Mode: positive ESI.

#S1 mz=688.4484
89.056:4 103.039:8[C4H7O3+] 131.069:5[C6H11O3+] 133.085:12 177.111:4 199.168:100[C12H23O2+] 200.172:15 235.123:4 349.182:8 605.421:28 606.426:14 607.418:3 671.415:6 688.449:63[C32H66NO14+ (precursor)]
ID: Best ion formula, uncertain: C32H66NO14+. This scan alone may not settle the call. Observed at 5.6 min.

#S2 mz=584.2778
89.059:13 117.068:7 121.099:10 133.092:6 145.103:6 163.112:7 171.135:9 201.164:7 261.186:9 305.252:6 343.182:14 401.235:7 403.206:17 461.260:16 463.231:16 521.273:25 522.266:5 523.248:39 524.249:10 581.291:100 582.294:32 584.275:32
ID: Best ion formula, uncertain: C27H44NaO12+. What was isolated is the M+1 isotope of that ion. Observed at 5.5 min.

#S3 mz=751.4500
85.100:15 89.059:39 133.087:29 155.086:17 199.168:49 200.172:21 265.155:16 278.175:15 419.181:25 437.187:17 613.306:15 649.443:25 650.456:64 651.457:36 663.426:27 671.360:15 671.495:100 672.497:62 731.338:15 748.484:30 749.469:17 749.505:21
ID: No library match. No confident formula. Low-mass fragments fit 155.086 C12H11+, 89.059 C4H9O2+, 85.100 C6H13+. Possible markers: 89.059 (polyethylene glycol unit). Observed at 5.6 min.

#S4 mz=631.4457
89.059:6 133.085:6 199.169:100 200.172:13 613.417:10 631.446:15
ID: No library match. Tentative formulas, best first: C40H59N2O4+ (score 0.38, explains 68%). Low-mass fragments fit 89.059 C4H9O2+. Observed at 5.6 min.

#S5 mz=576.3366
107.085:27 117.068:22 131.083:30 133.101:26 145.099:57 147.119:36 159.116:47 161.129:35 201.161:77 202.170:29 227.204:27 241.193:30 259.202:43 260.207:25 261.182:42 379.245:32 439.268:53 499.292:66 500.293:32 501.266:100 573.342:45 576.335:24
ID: Best ion formula, uncertain: C28H50NO11+. This ion alone may not settle the call. Observed at 5.5 min.

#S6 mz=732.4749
133.086:6[C6H13O3+] 199.169:100[C12H23O2+] 200.174:5 201.174:4 227.200:4[C14H27O2+] 349.177:3 401.160:3 649.446:22 650.450:8 651.451:4 715.454:4 732.473:36[C34H70NO15+ (precursor)]
ID: [M+NH4]+ of C34H66O15; best candidate, uncertain: CCCCCCCCCC(=O)OCCOCCOCCOCCOCCOCCOCCOCCOCCOCCOCCOCC(=O)O. Class: Carboxylic acids and derivatives. This scan alone may not settle the call. Observed at 5.6 min.
Chance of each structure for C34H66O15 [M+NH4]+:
50% CCCCCCCCCC(=O)OCCOCCOCCOCCOCCOCCOCCOCCOCCOCCOCCOCC(=O)O
5% CCCCCCCCCC(=O)OCCOC(=O)COCCOCCOCCOCCOCCOCCOCCOCCOCCOCCO (in silico)
45% none of these

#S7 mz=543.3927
89.059:3 133.085:4 199.169:100[C12H23O2+] 200.172:14 525.362:16[C36H47NO2+•] 526.365:4 543.393:7[C36H51N2O2+ (precursor)]
ID: Best ion formula, uncertain: C36H51N2O2+. This ion alone may not settle the call. Observed at 5.6 min.

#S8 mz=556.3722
103.039:8[C4H7O3+ from *CCOCC(=O)O] 199.168:100[C12H23O2+ from *CCOC(=O)CCCCCCCCC] 200.174:15 539.339:7[C26H51O11+ (NH3 lost)] 556.368:35[C26H54NO11+ (precursor)]
ID: [M+NH4]+ of C26H50O11, probably CCCCCCCCCC(=O)OCCOCCOCCOCCOCCOCCOCCOCC(=O)O. Class: Carboxylic acids and derivatives. Observed at 5.6 min.
Chance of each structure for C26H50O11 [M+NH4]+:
76% CCCCCCCCCC(=O)OCCOCCOCCOCCOCCOCCOCCOCC(=O)O
24% none of these

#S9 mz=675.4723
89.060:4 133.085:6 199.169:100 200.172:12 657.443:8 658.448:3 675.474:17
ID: [M+NH4]+ of C32H64O13; best candidate, uncertain: CCCCCCCCCC(=O)OCCOCCOCCOCCOCCOCCOCCOCCOCCOCCOCCO. Class: Fatty Acyls. What was isolated is the M+1 isotope of that ion. Observed at 5.6 min.

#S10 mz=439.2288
89.059:10[C4H9O2+] 95.086:9 121.099:8 133.083:5 155.142:4[C10H19O+] 177.113:7 177.160:5 178.164:4 199.168:72[C12H23O2+] 200.172:13 259.167:5[C15H24NaO2+] 259.206:4[C18H27O+] 263.194:5 317.206:8[C18H30NaO3+] 319.183:12 320.197:7 377.228:13[C20H34NaO5+ (CH2O3 lost)] 379.208:21[C19H32NaO6+ (C2H4O2 lost)] 423.346:4 437.248:30 437.317:4 439.231:100[C21H36NaO8+ (precursor)]
ID: Likely formula C21H36O8 ([M+Na]+, ion C21H36NaO8+). Class: Carboxylic acids and derivatives. Observed at 5.7 min.
Chance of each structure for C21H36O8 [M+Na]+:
16% [(2S,3S,4R)-2,3,4-triacetyloxytridecyl] acetate, CCCCCCCCCC(OC(C)=O)C(OC(C)=O)C(COC(C)=O)OC(C)=O
9% [7-acetyloxy-4,4-bis(3-acetyloxypropyl)heptyl] acetate, CC(=O)OCCCC(CCCOC(C)=O)(CCCOC(C)=O)CCCOC(C)=O
75% none of these

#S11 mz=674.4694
89.060:6[C4H9O2+ from *CCOCCO] 133.085:7[C6H13O3+ from *CCOCCOCCO] 199.169:100[C12H23O2+ from *CCOC(=O)CCCCCCCCC] 200.172:14 657.441:15[C32H65O13+ (NH3 lost)] 658.447:5 674.469:80[C32H68NO13+ (precursor)]
ID: [M+NH4]+ of C32H64O13, probably CCCCCCCCCC(=O)OCCOCCOCCOCCOCCOCCOCCOCCOCCOCCOCCO. Class: Fatty Acyls. Observed at 5.6 min.
Chance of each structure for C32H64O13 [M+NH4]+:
76% CCCCCCCCCC(=O)OCCOCCOCCOCCOCCOCCOCCOCCOCCOCCOCCO
24% none of these

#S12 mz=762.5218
89.059:7[C4H9O2+ from *CCOCCO] 133.086:9[C6H13O3+ from *CCOCCOCCO] 199.169:100[C12H23O2+ from *CCOC(=O)CCCCCCCCC] 200.171:12 745.496:9[C36H73O15+ (NH3 lost)] 746.499:4 762.522:90[C36H76NO15+ (precursor)]
ID: [M+NH4]+ of C36H72O15, probably CCCCCCCCCC(=O)OCCOCCOCCOCCOCCOCCOCCOCCOCCOCCOCCOCCOCCO. Class: Fatty Acyls. Observed at 5.6 min.
Chance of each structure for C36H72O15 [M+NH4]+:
73% CCCCCCCCCC(=O)OCCOCCOCCOCCOCCOCCOCCOCCOCCOCCOCCOCCOCCO
27% none of these

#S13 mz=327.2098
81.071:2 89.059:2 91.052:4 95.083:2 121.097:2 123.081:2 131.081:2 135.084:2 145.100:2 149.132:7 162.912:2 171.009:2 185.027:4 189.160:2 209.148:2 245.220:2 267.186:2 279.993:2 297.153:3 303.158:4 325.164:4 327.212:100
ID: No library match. No confident formula. Low-mass fragments fit 149.132 C11H17+, 131.081 C5H11N2O2+, 89.059 C4H9O2+. Possible markers: 89.059 (polyethylene glycol unit). Observed at 5.5 min.

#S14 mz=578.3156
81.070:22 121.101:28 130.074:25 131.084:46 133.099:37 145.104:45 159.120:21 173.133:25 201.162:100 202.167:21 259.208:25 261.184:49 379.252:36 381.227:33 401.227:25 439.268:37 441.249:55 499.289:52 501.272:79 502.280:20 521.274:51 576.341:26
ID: Best ion formula, uncertain: C27H48NO12+. This scan alone may not settle the call. Observed at 5.5 min.

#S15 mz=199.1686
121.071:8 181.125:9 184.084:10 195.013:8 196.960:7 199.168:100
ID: Best ion formula, uncertain: C12H23O2+. This scan alone may not settle the call. Observed at 5.5 min.

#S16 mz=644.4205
103.037:9 133.085:7[C6H13O3+] 191.091:4 199.169:100[C12H23O2+ from *CCOC(=O)CCCCCCCCC] 200.173:14 227.202:4 228.219:3 285.219:3 561.399:20 562.403:8 627.397:9[C30H59O13+ (NH3 lost)] 644.422:78[C30H62NO13+ (precursor)]
ID: [M+NH4]+ of C30H58O13, probably CCCCCCCCCC(=O)OCCOCCOCCOCCOCCOCCOCCOCCOCCOCC(=O)O. Class: Carboxylic acids and derivatives. Observed at 5.6 min.
Chance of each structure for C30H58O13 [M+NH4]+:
74% CCCCCCCCCC(=O)OCCOCCOCCOCCOCCOCCOCCOCCOCCOCC(=O)O
26% none of these

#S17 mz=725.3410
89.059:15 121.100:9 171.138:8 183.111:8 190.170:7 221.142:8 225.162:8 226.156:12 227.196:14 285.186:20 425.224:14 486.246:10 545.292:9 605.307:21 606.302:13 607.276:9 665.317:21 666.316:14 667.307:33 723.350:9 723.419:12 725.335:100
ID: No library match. No confident formula. Losses from the precursor: C2H4O2 to 665.317. Low-mass fragments fit 89.059 C4H9O2+. Possible markers: 89.059 (polyethylene glycol unit). Observed at 5.5 min.

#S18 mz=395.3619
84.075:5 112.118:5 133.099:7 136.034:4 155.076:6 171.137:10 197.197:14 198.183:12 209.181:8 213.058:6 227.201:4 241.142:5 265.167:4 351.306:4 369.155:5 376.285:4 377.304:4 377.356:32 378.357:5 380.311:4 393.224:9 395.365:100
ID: Best ion formula, uncertain: C24H47N2O2+. This scan alone may not settle the call. Observed at 5.5 min.

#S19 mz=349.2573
81.069:4 95.086:15[C7H11+] 109.102:4[C8H13+] 151.148:15[C11H19+] 199.168:100[C12H23O2+ from *CCOC(=O)CCCCCCCCC] 200.172:14 211.169:15 271.189:15[C15H27O4+ (C3H10O2 lost)]
ID: [M+H]+ of C18H36O6, probably 2-[2-[2-(2-hydroxyethoxy)ethoxy]ethoxy]ethyl decanoate, CCCCCCCCCC(=O)OCCOCCOCCOCCO. Class: Fatty Acyls. Observed at 5.5 min.
Chance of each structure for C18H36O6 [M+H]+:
71% 2-[2-[2-(2-hydroxyethoxy)ethoxy]ethoxy]ethyl decanoate, CCCCCCCCCC(=O)OCCOCCOCCOCCO
29% none of these

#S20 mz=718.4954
89.059:5[C4H9O2+] 133.085:7[C6H13O3+] 199.169:100[C12H23O2+] 200.172:12 701.468:6[C34H69O14+ (NH3 lost)] 718.495:50[C34H72NO14+ (precursor)]
ID: [M+NH4]+ of C34H68O14; best candidate, uncertain: CCCCCCCCCC(=O)OCCOCCOCCOCCOCCOCCOCCOCCOCCOCCOCCOCCO. Class: Fatty Acyls. Observed at 5.6 min.
Chance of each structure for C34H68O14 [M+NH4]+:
63% CCCCCCCCCC(=O)OCCOCCOCCOCCOCCOCCOCCOCCOCCOCCOCCOCCO
37% none of these

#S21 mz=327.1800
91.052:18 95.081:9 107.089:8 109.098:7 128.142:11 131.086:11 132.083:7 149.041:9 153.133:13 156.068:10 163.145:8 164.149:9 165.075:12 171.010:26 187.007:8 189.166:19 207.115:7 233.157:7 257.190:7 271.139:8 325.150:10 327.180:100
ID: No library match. No confident formula. Low-mass fragments fit 131.086 C10H11+, 128.142 C8H18N+. Observed at 5.5 min.

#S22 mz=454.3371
199.169:100[C12H23O2+ from *CCOC(=O)CCCCCCCCC] 200.171:12 437.310:15[C22H45O8+ (NH3 lost)] 438.313:4 454.340:9[C22H48NO8+ (precursor)]
ID: [M+NH4]+ of C22H44O8, probably CCCCCCCCCC(=O)OCCOCCOCCOCCOCCOCCO. Class: Fatty Acyls. Observed at 5.6 min.
Chance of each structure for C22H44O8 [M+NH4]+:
77% CCCCCCCCCC(=O)OCCOCCOCCOCCOCCOCCO
23% none of these

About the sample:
Sample origin: Homo sapiens
Instrument: maXis impact HD
Study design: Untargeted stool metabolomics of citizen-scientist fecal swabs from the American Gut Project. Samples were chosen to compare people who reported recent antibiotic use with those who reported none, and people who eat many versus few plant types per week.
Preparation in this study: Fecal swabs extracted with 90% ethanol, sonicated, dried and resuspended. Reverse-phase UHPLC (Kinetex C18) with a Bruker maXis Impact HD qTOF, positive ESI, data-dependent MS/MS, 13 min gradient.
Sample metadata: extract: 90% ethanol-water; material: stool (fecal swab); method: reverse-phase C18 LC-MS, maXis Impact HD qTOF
Title: American Gut Phase 1 - Metabolomics
